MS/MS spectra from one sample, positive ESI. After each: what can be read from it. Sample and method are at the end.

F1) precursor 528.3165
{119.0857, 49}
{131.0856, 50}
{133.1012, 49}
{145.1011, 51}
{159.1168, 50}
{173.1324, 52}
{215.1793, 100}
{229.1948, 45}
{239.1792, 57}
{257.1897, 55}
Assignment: Tentative composition C27H46NO9+. Estimated probability 0.60. RT 9.7 min.
Peak assignments: 119.0857 = C9H11+; 131.0856 = C10H11+; 133.1012 = C10H13+; 145.1011 = C11H13+; 159.1168 = C12H15+; 173.1324 = C13H17+; 215.1793 = C16H23+; 229.1948 = C17H25+; 239.1792 = C18H23+

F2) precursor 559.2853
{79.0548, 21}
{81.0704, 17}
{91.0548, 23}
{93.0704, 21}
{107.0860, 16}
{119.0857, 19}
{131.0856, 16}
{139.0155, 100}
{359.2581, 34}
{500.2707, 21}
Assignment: Tentative composition C28H48O7PS+. Estimated probability 0.85. RT 9.8 min.
Peak assignments: 79.0548 = C6H7+; 81.0704 = C6H9+; 91.0548 = C7H7+; 93.0704 = C7H9+; 107.0860 = C8H11+; 119.0857 = C9H11+; 131.0856 = C10H11+; 139.0155 = C3H8O4P+; 359.2581 = C23H35O3+

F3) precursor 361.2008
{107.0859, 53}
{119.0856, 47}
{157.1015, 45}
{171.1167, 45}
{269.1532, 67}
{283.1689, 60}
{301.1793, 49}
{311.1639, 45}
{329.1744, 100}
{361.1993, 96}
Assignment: Ion formula C21H29O5+; adduct and structure open. Estimated probability 1.00. RT 9.8 min.
Peak assignments: 107.0859 = C8H11+; 119.0856 = C9H11+; 157.1015 = C12H13+; 171.1167 = C13H15+; 311.1639 = C20H23O3+ loss of CH6O2; 361.1993 = precursor

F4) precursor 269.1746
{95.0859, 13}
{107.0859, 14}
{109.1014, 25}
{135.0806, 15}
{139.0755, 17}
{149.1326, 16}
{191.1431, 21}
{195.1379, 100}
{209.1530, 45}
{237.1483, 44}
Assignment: C15H25O4+; most likely C15H24O4 as [M+H]+. No structure assigned. Estimated probability 0.73. RT 9.8 min.
Peak assignments: 95.0859 = C7H11+; 107.0859 = C8H11+; 109.1014 = C8H13+; 135.0806 = C9H11O+; 139.0755 = C8H11O2+; 149.1326 = C11H17+; 191.1431 = C13H19O+ loss of C2H6O3; 195.1379 = C12H19O2+ loss of C3H6O2; 237.1483 = C14H21O3+ loss of CH4O

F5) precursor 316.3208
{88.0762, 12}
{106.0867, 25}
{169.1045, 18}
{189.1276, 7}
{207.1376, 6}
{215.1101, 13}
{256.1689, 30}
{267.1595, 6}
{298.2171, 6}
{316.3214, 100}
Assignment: Tentative composition C19H42NO2+. This scan alone may not settle the call. RT 9.8 min.

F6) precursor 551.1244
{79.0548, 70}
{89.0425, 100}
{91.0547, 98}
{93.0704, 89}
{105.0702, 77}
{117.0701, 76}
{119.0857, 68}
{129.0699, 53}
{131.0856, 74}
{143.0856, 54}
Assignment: Tentative formulas, best first: C22H31O12S2+ (score 0.88, explains 100%). The first would be C22H30O12S2 as [M+H]+. If C22H31O12S2+: main product ions: 143.0856 C11H11+, 131.0856 C10H11+, 129.0699 C10H9+, 119.0857 C9H11+, 117.0701 C9H9+, 105.0702 C8H9+, 93.0704 C7H9+, 91.0547 C7H7+, 89.0425 C4H9S+, 79.0548 C6H7+. RT 9.8 min.

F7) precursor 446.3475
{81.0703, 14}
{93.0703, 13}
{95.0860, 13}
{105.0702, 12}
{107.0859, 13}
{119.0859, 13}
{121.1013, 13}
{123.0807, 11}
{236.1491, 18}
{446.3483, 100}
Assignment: Tentative composition C24H48NO6+. Estimated probability 0.66. RT 9.8 min.
Peak assignments: 81.0703 = C6H9+; 93.0703 = C7H9+; 95.0860 = C7H11+; 105.0702 = C8H9+; 107.0859 = C8H11+; 119.0859 = C9H11+; 121.1013 = C9H13+; 123.0807 = C8H11O+; 236.1491 = C10H22NO5+; 446.3483 = precursor
Possible structures for C24H44O6 [M+NH4]+ (probability): 0.23 Sorbitan monooleate, CCCCCCCCC=CCCCCCCCC(=O)OCC(O)C1OCC(O)C1O; 0.77 something else

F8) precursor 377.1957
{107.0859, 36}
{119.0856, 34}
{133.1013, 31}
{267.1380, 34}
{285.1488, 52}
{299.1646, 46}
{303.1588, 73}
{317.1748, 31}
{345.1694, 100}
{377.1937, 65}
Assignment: Neutral losses: C2H4O2 to 317.1748. By mass alone: 133.1013 C10H13+, 119.0856 C9H11+, 107.0859 C8H11+. RT 9.8 min.

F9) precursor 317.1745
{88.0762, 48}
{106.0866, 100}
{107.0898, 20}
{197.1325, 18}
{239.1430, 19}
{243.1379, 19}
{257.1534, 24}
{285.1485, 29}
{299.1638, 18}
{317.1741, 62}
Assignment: Tentative composition C19H25O4+. Estimated probability 0.84. RT 9.9 min.
Peak assignments: 197.1325 = C15H17+; 239.1430 = C17H19O+ loss of C2H6O3; 243.1379 = C16H19O2+ loss of C3H6O2; 285.1485 = C18H21O3+ loss of CH4O; 317.1741 = precursor

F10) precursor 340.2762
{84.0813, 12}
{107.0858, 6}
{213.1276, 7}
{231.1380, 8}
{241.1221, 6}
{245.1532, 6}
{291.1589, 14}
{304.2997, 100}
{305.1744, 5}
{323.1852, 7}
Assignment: Tentative composition C21H39ClN+. Estimated probability 0.59. RT 9.9 min.
Peak assignments: 84.0813 = C5H10N+; 107.0858 = C8H11+; 304.2997 = C21H38N+ loss of HCl
Possible structures for C21H38ClN [M+H]+ (probability): 0.20 CCCCC(Cl)(CCC)C1CCC2(C)CCCC2C1CC(C)=N; 0.05 2-chloro-4-ethyl-1-tetradecyl-2H-pyridine, CCCCCCCCCCCCCCN1C=CC(CC)=CC1Cl; 0.75 something else

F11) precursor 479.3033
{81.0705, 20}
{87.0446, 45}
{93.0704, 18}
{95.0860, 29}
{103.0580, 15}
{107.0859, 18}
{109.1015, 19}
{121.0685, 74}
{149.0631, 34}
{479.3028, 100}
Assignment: Tentative formulas, best first: C24H47O7S+ (score 0.81, explains 100%). The first would be C24H46O7S as [M+H]+. If C24H47O7S+: peaks explained: 149.0631 C6H13O2S+, 121.0685 C5H13OS+, 109.1015 C8H13+, 107.0859 C8H11+, 103.0580 C5H11S+, 95.0860 C7H11+, 93.0704 C7H9+, 87.0446 C4H7O2+, 81.0705 C6H9+. RT 9.9 min.

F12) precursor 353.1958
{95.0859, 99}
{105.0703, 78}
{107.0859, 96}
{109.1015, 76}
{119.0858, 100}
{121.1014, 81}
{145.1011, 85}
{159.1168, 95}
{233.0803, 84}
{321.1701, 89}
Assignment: C19H29O6+; most likely C19H28O6 as [M+H]+. No structure assigned. Estimated probability 0.78. RT 9.9 min.
Peak assignments: 95.0859 = C7H11+; 105.0703 = C8H9+; 107.0859 = C8H11+; 109.1015 = C8H13+; 119.0858 = C9H11+; 121.1014 = C9H13+; 145.1011 = C11H13+; 159.1168 = C12H15+; 321.1701 = C18H25O5+ loss of CH4O

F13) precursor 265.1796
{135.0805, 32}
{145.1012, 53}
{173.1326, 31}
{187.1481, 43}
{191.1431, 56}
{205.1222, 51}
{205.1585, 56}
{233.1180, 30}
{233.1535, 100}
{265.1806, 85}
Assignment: C16H25O3+; most likely C16H24O3 as [M+H]+. No structure assigned. Estimated probability 0.87. RT 9.9 min.
Peak assignments: 135.0805 = C9H11O+; 145.1012 = C11H13+; 173.1326 = C13H17+ loss of C3H8O3; 187.1481 = C14H19+ loss of C2H6O3; 191.1431 = C13H19O+ loss of C3H6O2; 205.1222 = C13H17O2+ loss of C3H8O; 205.1585 = C14H21O+ loss of C2H4O2; 233.1535 = C15H21O2+ loss of CH4O; 265.1806 = precursor

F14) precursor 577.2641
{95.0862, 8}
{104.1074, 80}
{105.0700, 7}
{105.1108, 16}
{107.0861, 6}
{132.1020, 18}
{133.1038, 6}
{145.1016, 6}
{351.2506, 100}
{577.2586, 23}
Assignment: Ion formula C25H46NaO11S+; adduct and structure open. This ion alone may not settle the call. RT 9.9 min.

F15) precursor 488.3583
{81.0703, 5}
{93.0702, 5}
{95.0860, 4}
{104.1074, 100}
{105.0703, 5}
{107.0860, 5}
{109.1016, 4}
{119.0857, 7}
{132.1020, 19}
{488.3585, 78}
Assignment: Tentative formulas, best first: C26H50NO7+ (score 0.81, explains 96%). If C26H50NO7+: main product ions: 132.1020 C6H14NO2+, 119.0857 C9H11+, 109.1016 C8H13+, 107.0860 C8H11+, 105.0703 C8H9+, 104.1074 C5H14NO+, 95.0860 C7H11+, 93.0702 C7H9+, 81.0703 C6H9+. RT 10.0 min.

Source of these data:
Source given for the study: environmental samples
Acquired on: Q Exactive
Sample: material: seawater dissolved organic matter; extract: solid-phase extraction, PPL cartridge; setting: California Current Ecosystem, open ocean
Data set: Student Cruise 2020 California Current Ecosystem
